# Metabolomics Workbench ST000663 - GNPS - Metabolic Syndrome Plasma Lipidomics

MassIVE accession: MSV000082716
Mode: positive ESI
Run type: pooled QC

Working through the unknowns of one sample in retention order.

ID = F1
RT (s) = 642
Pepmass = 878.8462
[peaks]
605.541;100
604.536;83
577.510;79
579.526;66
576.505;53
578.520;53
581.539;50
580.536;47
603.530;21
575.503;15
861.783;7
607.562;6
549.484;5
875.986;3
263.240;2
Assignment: Ion formula probably C56H112NO5+. This scan alone may not settle the call.

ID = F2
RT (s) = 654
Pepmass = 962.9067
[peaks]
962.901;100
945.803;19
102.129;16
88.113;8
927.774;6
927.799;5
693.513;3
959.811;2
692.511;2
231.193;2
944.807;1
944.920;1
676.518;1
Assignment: Ion formula probably C61H120NO6+. This scan alone may not settle the call.

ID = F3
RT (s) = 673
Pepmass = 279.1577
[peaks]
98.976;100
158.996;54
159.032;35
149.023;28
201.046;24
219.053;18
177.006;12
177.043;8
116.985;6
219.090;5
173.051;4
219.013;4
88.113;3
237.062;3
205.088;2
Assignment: Reads as calcium adduct ion (CaC10H27N2O4+).

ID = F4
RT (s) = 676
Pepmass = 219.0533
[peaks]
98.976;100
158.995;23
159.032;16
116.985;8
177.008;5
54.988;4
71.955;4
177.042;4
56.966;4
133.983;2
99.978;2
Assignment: Reads as metal adduct ion.

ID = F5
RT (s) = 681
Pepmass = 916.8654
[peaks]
916.866;100 C59H114NO5+ (precursor)
621.616;76 C41H81O3+
619.600;46 C41H79O3+
643.599;33 C43H79O3+
617.585;31 C41H77O3+
899.840;26 C59H111O5+ loss of NH3
573.488;13
601.518;13
615.570;9 C41H75O3+
645.615;7 C43H81O3+
575.504;2
647.635;2
593.587;2
Assignment: Ion formula probably C59H114NO5+.

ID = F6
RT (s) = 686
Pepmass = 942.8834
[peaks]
942.885;100 C61H116NO5+ (precursor)
645.618;81 C43H81O3+
925.856;21 C61H113O5+ loss of NH3
643.603;17 C43H79O3+
647.635;17 C43H83O3+
599.495;11
621.615;5 C41H81O3+
669.621;5 C45H81O3+
593.601;4 C43H77+
925.900;3
631.591;3
365.376;3
599.520;3
882.585;3
647.666;2
601.523;2
601.540;2
Assignment: Ion formula probably C61H116NO5+.

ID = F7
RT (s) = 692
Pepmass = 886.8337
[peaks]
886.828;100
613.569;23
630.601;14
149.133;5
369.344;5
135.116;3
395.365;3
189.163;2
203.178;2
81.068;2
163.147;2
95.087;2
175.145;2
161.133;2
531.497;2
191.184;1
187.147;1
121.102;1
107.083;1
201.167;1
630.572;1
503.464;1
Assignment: Fragments with one fitting formula: 161.133 C12H17+, 149.133 C11H17+, 135.116 C10H15+, 95.087 C7H11+.

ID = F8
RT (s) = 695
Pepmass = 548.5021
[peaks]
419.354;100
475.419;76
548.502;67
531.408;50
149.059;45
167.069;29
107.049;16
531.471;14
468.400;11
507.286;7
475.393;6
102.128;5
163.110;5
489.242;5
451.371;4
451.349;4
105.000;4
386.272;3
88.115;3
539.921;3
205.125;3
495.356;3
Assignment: The ion is C35H66NO3+. This scan alone may not settle the call.
